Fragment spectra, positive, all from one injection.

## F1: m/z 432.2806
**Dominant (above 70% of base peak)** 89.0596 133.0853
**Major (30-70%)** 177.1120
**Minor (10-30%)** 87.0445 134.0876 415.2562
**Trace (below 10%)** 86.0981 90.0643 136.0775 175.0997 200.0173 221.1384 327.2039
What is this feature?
Likely Nonaethylene glycol, OCCOCCOCCOCCOCCOCCOCCOCCOCCO (C18H38O10, [M+NH4]+). Class: Organooxygen compounds. (p = 0.87). Retention 3.0 min.
Peak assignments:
  221.1384 C10H21O5+ (piece *CCOCCOCCOCCOCCO)
  177.1120 C8H17O4+ (piece *CCOCCOCCOCCO)
  133.0853 C6H13O3+ (piece *CCOCCOCCO)
  89.0596 C4H9O2+ (piece *CCOCCO)
  87.0445 C4H7O2+
Possible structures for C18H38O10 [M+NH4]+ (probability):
  0.87 Nonaethylene glycol, OCCOCCOCCOCCOCCOCCOCCOCCOCCO
  0.13 not listed

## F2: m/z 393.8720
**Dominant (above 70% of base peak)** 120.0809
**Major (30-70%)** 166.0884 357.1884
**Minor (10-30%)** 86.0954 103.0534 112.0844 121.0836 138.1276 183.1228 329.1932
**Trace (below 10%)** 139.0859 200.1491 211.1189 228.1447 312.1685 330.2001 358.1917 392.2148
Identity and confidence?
By mass alone: 138.1276 C9H16N+, 120.0809 C8H10N+. Commonly read as 120.0809 (phenylalanine immonium), though other structures fit. Formula: undetermined. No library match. Retention 3.0 min.

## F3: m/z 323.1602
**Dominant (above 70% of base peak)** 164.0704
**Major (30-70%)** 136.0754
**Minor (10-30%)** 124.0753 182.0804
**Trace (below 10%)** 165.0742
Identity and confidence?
Ion formula probably C16H23N2O5+. (p = 0.51). Retention 3.1 min.
Peak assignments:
  182.0804 C9H12NO3+
  164.0704 C9H10NO2+
  136.0754 C8H10NO+
  124.0753 C7H10NO+

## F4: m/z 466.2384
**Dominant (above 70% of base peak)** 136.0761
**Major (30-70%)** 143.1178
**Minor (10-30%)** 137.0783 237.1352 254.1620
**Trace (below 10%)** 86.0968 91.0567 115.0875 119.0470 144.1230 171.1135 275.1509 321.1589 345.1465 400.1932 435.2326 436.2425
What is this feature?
By mass alone: 143.1178 C7H15N2O+, 136.0761 C8H10NO+, 86.0968 C5H12N+. Commonly read as 136.0761 (tyrosine immonium), though other structures fit. Formula: undetermined. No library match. Retention 3.1 min.

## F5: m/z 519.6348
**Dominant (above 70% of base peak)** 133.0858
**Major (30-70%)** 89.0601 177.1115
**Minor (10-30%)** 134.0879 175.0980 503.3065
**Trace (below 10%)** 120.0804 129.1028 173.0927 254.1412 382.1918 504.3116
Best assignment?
By mass alone: 133.0858 C6H13O3+, 129.1028 C6H13N2O+, 120.0804 C8H10N+, 89.0601 C4H9O2+. Commonly read as 133.0858 (polyethylene glycol unit), 89.0601 (polyethylene glycol unit), though other structures fit. Formula: undetermined. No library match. Retention 3.2 min.

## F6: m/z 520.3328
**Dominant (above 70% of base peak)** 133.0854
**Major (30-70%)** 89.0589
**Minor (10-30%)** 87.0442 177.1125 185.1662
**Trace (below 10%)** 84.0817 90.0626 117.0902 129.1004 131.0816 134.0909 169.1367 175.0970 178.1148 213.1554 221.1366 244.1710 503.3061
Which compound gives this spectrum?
Likely undecaethylene glycol, OCCOCCOCCOCCOCCOCCOCCOCCOCCOCCOCCO (C22H46O12, [M+NH4]+). This scan alone may not settle the call. (p = 0.79). Retention 3.2 min.
Peak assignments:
  503.3061 C22H47O12+
  177.1125 C8H17O4+ (piece *CCOCCOCCOCCO)
  175.0970 C8H15O4+
  133.0854 C6H13O3+ (piece *CCOCCOCCO)
  117.0902 C6H13O2+
  89.0589 C4H9O2+ (piece *CCOCCO)
  87.0442 C4H7O2+
Possible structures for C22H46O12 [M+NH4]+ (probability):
  0.79 undecaethylene glycol, OCCOCCOCCOCCOCCOCCOCCOCCOCCOCCOCCO
  0.05 CCOC(O)COCCOCCOCCOCCOCCOCCOCCOCCOCCO
  0.16 not listed

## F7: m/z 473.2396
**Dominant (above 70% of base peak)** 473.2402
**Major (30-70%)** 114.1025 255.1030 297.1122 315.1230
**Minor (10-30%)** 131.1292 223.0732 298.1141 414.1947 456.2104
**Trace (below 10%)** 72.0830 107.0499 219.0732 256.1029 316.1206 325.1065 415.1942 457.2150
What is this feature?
By mass alone: 131.1292 C5H15N4+, 114.1025 C5H12N3+. Formula: undetermined. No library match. Retention 3.3 min.

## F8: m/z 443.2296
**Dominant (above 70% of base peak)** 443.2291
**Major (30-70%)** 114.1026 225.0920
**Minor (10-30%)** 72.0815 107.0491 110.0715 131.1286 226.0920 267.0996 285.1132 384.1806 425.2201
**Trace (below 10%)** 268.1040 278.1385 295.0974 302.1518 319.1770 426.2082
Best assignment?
Ion C23H31N4O5+, likely [M+H]+ of C23H30N4O5; structure open. (p = 0.88). Retention 3.4 min.
Peak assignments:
  443.2291 C23H31N4O5+ precursor
  425.2201 C23H29N4O4+
  384.1806 C22H26NO5+
  319.1770 C16H23N4O3+
  302.1518 C18H22O4+•
  295.0974 C18H15O4+
  285.1132 C17H17O4+
  278.1385 C15H20NO4+
  267.0996 C15H13N3O2+•
  131.1286 C5H15N4+
  114.1026 C5H12N3+
  110.0715 C5H8N3+
  107.0491 C7H7O+
  72.0815 C4H10N+

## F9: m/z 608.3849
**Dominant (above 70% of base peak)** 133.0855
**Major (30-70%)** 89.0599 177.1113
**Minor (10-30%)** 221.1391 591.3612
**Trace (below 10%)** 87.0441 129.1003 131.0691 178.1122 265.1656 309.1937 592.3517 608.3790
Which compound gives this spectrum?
Likely HO-PEG13-OH, OCCOCCOCCOCCOCCOCCOCCOCCOCCOCCOCCOCCOCCO (C26H54O14, [M+NH4]+). Class: Organooxygen compounds. (p = 0.83). Retention 3.4 min.
Peak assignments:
  608.3790 C26H58NO14+ precursor
  592.3517 C25H54NO14+
  591.3612 C26H55O14+
  265.1656 C12H25O6+ (piece *CCOCCOCCOCCOCCOCCO)
  221.1391 C10H21O5+ (piece *CCOCCOCCOCCOCCO)
  177.1113 C8H17O4+ (piece *CCOCCOCCOCCO)
  133.0855 C6H13O3+ (piece *CCOCCOCCO)
  89.0599 C4H9O2+ (piece *CCOCCO)
  87.0441 C4H7O2+
Possible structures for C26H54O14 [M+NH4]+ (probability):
  0.83 HO-PEG13-OH, OCCOCCOCCOCCOCCOCCOCCOCCOCCOCCOCCOCCOCCO
  0.17 not listed

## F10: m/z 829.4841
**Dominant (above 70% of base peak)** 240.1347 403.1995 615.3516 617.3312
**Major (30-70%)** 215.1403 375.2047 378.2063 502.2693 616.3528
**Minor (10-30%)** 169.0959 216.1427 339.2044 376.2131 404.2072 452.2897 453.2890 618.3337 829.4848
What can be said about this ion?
Ion formula probably C41H65N8O10+. (p = 0.52). Retention 3.4 min.
Peak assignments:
  829.4848 C41H65N8O10+ precursor
  502.2693 C30H36N3O4+
  453.2890 C31H37N2O+
  452.2897 C27H38N3O3+
  403.1995 C21H23N8O+
  378.2063 C24H28NO3+
  375.2047 C20H23N8+
  339.2044 C17H23N8+
  240.1347 C11H18N3O3+
  169.0959 C6H11N5O+•

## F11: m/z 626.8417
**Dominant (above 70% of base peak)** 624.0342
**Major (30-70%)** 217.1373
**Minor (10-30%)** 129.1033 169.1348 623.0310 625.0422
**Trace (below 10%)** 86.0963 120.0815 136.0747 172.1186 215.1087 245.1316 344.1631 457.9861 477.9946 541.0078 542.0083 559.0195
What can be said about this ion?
By mass alone: 172.1186 C6H14N5O+, 120.0815 C8H10N+, 86.0963 C5H12N+. Formula: undetermined. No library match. Retention 3.5 min.

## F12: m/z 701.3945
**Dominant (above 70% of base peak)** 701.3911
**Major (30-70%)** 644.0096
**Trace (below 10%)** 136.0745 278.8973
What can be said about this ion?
Ion formula probably C30H62NaO16+. This ion alone may not settle the call. Retention 3.6 min.

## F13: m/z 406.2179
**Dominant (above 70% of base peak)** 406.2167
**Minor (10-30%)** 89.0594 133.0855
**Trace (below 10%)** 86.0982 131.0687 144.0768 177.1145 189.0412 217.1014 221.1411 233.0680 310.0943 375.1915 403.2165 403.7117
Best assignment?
By mass alone: 144.0768 C5H10N3O2+, 89.0594 C4H9O2+. Commonly read as 89.0594 (polyethylene glycol unit), though other structures fit. Formula: undetermined. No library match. Retention 3.7 min.

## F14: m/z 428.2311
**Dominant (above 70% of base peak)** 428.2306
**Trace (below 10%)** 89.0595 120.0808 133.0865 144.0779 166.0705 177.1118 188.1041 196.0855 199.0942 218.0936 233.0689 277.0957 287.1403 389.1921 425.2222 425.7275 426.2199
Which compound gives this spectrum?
By mass alone: 133.0865 C6H13O3+, 120.0808 C8H10N+, 89.0595 C4H9O2+. Commonly read as 133.0865 (polyethylene glycol unit), 120.0808 (phenylalanine immonium), 89.0595 (polyethylene glycol unit), though other structures fit. Formula: undetermined. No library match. Retention 3.7 min.

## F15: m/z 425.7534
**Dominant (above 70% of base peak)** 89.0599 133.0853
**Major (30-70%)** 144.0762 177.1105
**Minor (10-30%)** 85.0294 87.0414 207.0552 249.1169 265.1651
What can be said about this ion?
By mass alone: 144.0762 C5H10N3O2+, 89.0599 C4H9O2+. Commonly read as 89.0599 (polyethylene glycol unit), though other structures fit. Formula: undetermined. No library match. Retention 3.7 min.

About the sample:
Sample origin: Homo sapiens
MS platform: maXis
Preparation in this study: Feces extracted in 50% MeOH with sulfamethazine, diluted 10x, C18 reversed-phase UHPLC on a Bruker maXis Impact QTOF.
Study design: Fecal samples from people with HIV who use opioids and methamphetamine were profiled by untargeted metabolomics. Each sample was run with and without a buffer, alongside blanks and standard mixes. The design mainly compares the two preparations.
Sample metadata: clinical group: HIV infection with opioid and methamphetamine addiction; material: feces; treatment: with buffer; method: C18 RP-UHPLC, Bruker maXis Impact; extract: 50% methanol
Project: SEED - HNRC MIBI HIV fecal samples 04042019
